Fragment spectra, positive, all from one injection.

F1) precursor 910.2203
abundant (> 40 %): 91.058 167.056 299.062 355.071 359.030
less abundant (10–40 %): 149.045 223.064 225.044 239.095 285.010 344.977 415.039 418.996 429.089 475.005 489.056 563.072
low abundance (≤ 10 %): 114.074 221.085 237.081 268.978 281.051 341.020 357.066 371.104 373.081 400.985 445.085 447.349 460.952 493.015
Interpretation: Likely siloxane background ion. RT = 11.8 min

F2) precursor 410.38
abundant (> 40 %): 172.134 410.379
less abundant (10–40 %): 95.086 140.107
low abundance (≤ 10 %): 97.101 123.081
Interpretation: By mass alone: 172.134 C9H18NO2+, 140.107 C8H14NO+, 97.101 C7H13+, 95.086 C7H11+. RT = 11.8 min

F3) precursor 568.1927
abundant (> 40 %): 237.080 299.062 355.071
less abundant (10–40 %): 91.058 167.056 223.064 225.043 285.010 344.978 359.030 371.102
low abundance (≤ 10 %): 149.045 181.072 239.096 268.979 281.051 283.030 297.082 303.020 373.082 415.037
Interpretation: Likely siloxane background ion. RT = 11.8 min

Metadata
Source given for the study: environmental samples
MS platform: Q Exactive
Extract: solid-phase extraction (PPL)
Material: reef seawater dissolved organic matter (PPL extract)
Setting: coral reef, Moorea
Data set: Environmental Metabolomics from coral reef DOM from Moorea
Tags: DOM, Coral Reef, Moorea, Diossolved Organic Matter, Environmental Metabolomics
